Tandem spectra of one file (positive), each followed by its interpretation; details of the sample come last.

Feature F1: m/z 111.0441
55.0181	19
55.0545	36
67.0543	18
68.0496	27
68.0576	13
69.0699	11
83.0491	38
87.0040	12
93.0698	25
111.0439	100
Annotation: Ion formula C6H7O2+; adduct and structure open. Eluted at 219 s.

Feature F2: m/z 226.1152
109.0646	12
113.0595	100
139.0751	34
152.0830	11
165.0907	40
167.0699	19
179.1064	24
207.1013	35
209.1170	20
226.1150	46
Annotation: Likely formula C12H16O4 ([M+H]+, ion C12H17O4+). The selected precursor is its M+1 isotope peak. (p = 0.90). Eluted at 219 s.

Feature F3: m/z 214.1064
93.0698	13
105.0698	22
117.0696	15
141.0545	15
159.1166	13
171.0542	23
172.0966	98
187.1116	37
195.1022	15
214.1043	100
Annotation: Likely formula C10H15NO4 ([M+H]+, ion C10H16NO4+). A better scan would help confirm this. (p = 0.77). Eluted at 220 s.
Fragment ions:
  93.0698: C7H9+
  105.0698: C8H9+
  117.0696: C9H9+
  141.0545: C7H9O3+
  172.0966: C8H14NO3+

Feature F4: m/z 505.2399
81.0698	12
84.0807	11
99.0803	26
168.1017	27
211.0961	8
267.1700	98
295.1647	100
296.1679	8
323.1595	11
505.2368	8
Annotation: Fragments with one fitting formula: 99.0803 C6H11O+, 84.0807 C5H10N+, 81.0698 C6H9+. Formula candidates: C23H41N2O6S2+ (97% of fragment height). Eluted at 220 s.

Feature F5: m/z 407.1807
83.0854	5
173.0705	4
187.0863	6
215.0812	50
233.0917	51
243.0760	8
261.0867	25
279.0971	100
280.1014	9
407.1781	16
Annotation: Ion formula probably C20H27N2O7+. (p = 0.67). Eluted at 221 s.
Fragment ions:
  83.0854: C6H11+
  173.0705: C10H9N2O+
  187.0863: C11H11N2O+
  215.0812: C12H11N2O2+
  233.0917: C12H13N2O3+
  243.0760: C13H11N2O3+
  261.0867: C13H13N2O4+
  279.0971: C13H15N2O5+
  407.1781: C20H27N2O7+ (precursor)

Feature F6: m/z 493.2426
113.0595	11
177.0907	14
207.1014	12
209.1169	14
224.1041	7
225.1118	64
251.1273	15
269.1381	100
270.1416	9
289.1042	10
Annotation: Ion formula probably C26H37O9+. (p = 0.81). Eluted at 221 s.
Fragment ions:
  113.0595: C6H9O2+
  177.0907: C11H13O2+
  207.1014: C12H15O3+
  209.1169: C12H17O3+
  225.1118: C12H17O4+
  251.1273: C14H19O4+
  269.1381: C14H21O5+

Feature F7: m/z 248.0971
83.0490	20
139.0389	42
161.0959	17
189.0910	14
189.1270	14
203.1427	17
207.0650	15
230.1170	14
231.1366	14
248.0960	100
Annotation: Not annotated. Eluted at 222 s.

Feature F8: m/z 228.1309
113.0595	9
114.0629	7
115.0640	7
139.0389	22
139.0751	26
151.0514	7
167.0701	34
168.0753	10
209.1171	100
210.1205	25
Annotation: Likely formula C12H18O4 ([M+H]+, ion C12H19O4+). The selected precursor is its M+1 isotope peak. (p = 0.93). Eluted at 222 s.

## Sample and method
Organism or sample type: Alternaria
Instrument: Q Exactive
Study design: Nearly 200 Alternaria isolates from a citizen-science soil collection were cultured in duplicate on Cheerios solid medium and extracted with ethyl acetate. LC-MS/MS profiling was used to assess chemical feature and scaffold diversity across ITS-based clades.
Extract: ethyl acetate
Time: 3 weeks
Method: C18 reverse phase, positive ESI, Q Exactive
Material: fungal culture extract
Project: Chemical and Genetic Fungal Diversity
Repository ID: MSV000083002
